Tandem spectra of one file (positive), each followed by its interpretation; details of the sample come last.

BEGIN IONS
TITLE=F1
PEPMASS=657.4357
149.0604 10 C9H9O2+
163.1126 16 C11H15O+
219.1751 11 C15H23O+
259.1681 14 C17H23O2+
267.1217 100 C14H19O5+
268.1261 12
323.1843 69 C18H27O5+
324.1842 14
415.1696 17
416.1787 8
471.2357 12 C27H35O7+
472.2431 5
527.2930 15
528.3023 6
END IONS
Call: [M+H]+ of C39H60O8; best candidate, uncertain: CC(C)(C)c1cc(CCC(=O)OCC(CO)(CO)COC(=O)CCc2cc(C(C)(C)C)c(O)c(C(C)(C)C)c2)cc(C(C)(C)C)c1O. Class: Benzene and substituted derivatives. Retention time: 7.5 min.
Chance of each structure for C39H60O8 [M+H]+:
- 63% CC(C)(C)c1cc(CCC(=O)OCC(CO)(CO)COC(=O)CCc2cc(C(C)(C)C)c(O)c(C(C)(C)C)c2)cc(C(C)(C)C)c1O
- 7% CC(C)(C)c1cc(CCC(=O)OCC(C)(COC(=O)CCc2cc(C(C)(C)C)c(O)c(C(C)(C)C)c2)C(O)O)cc(C(C)(C)C)c1O
- 30% none of these

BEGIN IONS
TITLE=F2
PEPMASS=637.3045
141.0732 6
147.1157 18
189.1657 8 C14H21+
239.0457 18
337.0229 85
393.0854 86 C15H23O8P2+
394.0911 9
469.1179 14 C21H27O8P2+
525.1812 45 C25H35O8P2+
526.1834 17
581.2392 100 C29H43O8P2+ loss of C4H8
582.2460 44
583.2471 6
637.3028 19 C33H51O8P2+ (precursor)
END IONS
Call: Best ion formula, uncertain: C33H51O8P2+. Retention time: 7.6 min.
Chance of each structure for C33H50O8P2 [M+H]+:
- 47% CC(C)(C)c1ccc(OP2(=O)OCC3(CO2)COP(=O)(Oc2ccc(C(C)(C)C)cc2C(C)(C)C)OC3)c(C(C)(C)C)c1
- 53% none of these

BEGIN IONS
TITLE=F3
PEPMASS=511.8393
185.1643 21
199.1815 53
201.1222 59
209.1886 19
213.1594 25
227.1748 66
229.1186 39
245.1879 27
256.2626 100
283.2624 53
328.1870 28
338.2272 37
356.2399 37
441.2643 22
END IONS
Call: Not annotated. Retention time: 7.6 min.

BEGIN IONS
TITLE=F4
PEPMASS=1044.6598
707.4290 2
800.4808 1
801.4781 1
862.4528 1 C39H65N7NaO13+
931.5912 1
1026.6533 1 C52H89N7NaO12+ loss of H2O
1041.5757 1
1042.5841 1
1044.6610 100 C52H91N7NaO13+ (precursor)
END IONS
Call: Likely Surfactin B, CC(C)CCCCCCCCC1CC(=O)NC(CCC(=O)O)C(=O)NC(CC(C)C)C(=O)NC(CC(C)C)C(=O)NC(C(C)C)C(=O)NC(CC(=O)O)C(=O)NC(CC(C)C)C(=O)NC(CC(C)C)C(=O)O1 or a close isomer (C52H91N7O13, [M+Na]+). A better scan would help confirm this. Retention time: 7.6 min.
Chance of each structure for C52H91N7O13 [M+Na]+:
- 36% Surfactin B, CC(C)CCCCCCCCC1CC(=O)NC(CCC(=O)O)C(=O)NC(CC(C)C)C(=O)NC(CC(C)C)C(=O)NC(C(C)C)C(=O)NC(CC(=O)O)C(=O)NC(CC(C)C)C(=O)NC(CC(C)C)C(=O)O1
- 5% Surfactin, CCCCCCCCCCCC1CC(=O)NC(CCC(=O)O)C(=O)NC(CC(C)C)C(=O)NC(CC(C)C)C(=O)NC(C(C)C)C(=O)NC(CC(=O)O)C(=O)NC(CC(C)C)C(=O)NC(CC(C)C)C(=O)O1
- 59% none of these

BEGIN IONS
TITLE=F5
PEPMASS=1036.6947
227.1754 52 C12H23N2O2+
229.1178 28 C10H17N2O4+
328.1844 42
342.2016 25
352.2469 47
370.2559 33
441.2675 84
465.3303 39
483.3396 48
554.3547 23
596.4252 33
685.4487 100
686.4515 40
1036.6921 52 C53H94N7O13+ (precursor)
END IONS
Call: Ion C53H94N7O13+, likely [M+H]+ of C53H93N7O13; structure open. Retention time: 7.8 min.
Chance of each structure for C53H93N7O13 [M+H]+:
- 11% Surfactin C, CC(C)CCCCCCCCCC1CC(O)=NC(CCC(=O)O)C(O)=NC(CC(C)C)C(O)=NC(CC(C)C)C(O)=NC(C(C)C)C(O)=NC(CC(=O)O)C(O)=NC(CC(C)C)C(O)=NC(CC(C)C)C(=O)O1
- 11% CCCCCCCCCCCCC1CC(=O)NC(CCC(=O)O)C(=O)NC(CC(C)C)C(=O)NC(CC(C)C)C(=O)NC(C(C)C)C(=O)NC(CC(=O)O)C(=O)NC(CC(C)C)C(=O)NC(CC(C)C)C(=O)O1
- 6% CCC(C)CCCCCCCCC1CC(O)=NC(CCC(=O)O)C(O)=NC(CC(C)C)C(O)=NC(CC(C)C)C(O)=NC(C(C)C)C(O)=NC(CC(=O)O)C(O)=NC(CC(C)C)C(O)=NC(CC(C)C)C(=O)O1
- 4% CC(C)CCCCCCCCCCC1OC(=O)C(CC(C)C)NC(=O)C(CC(C)C)NC(=O)C(CC(=O)O)NC(=O)C(C(C)C)NC(=O)C(CC(C)C)NC(=O)C(CC(C)C)NC(=O)C(CCC(=O)O)NC1=O
- 68% none of these

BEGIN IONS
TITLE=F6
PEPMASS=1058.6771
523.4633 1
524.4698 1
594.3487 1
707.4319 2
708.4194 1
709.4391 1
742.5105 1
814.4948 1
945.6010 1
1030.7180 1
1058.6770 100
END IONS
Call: Likely Surfactin C, CC(C)CCCCCCCCCC1CC(O)=NC(CCC(=O)O)C(O)=NC(CC(C)C)C(O)=NC(CC(C)C)C(O)=NC(C(C)C)C(O)=NC(CC(=O)O)C(O)=NC(CC(C)C)C(O)=NC(CC(C)C)C(=O)O1 or a close isomer (C53H93N7O13, [M+Na]+). Retention time: 7.8 min.
Chance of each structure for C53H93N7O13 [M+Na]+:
- 71% Surfactin C, CC(C)CCCCCCCCCC1CC(O)=NC(CCC(=O)O)C(O)=NC(CC(C)C)C(O)=NC(CC(C)C)C(O)=NC(C(C)C)C(O)=NC(CC(=O)O)C(O)=NC(CC(C)C)C(O)=NC(CC(C)C)C(=O)O1
- 3% CCCCCCCCCCCCC1CC(=O)NC(CCC(=O)O)C(=O)NC(CC(C)C)C(=O)NC(CC(C)C)C(=O)NC(C(C)C)C(=O)NC(CC(=O)O)C(=O)NC(CC(C)C)C(=O)NC(CC(C)C)C(=O)O1
- 26% none of these

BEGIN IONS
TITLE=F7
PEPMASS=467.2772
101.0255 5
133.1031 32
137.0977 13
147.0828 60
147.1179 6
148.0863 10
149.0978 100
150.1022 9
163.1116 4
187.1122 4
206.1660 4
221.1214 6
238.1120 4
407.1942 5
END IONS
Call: Fragments with one fitting formula: 147.1179 C11H15+, 137.0977 C9H13O+. Retention time: 7.9 min.

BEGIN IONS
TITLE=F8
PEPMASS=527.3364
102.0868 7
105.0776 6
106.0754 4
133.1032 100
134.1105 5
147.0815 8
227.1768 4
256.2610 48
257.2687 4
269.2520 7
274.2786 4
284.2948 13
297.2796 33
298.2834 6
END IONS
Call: Best ion formula, uncertain: C32H47O6+. A better scan would help confirm this. Some main peaks are unassigned, so the spectrum may be mixed. Retention time: 8.0 min.

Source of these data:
Sample origin: Bacillus subtilis
Mass spectrometer: maXis
Sample: genotype: morphotype S; strain: EA-CB0015
Project: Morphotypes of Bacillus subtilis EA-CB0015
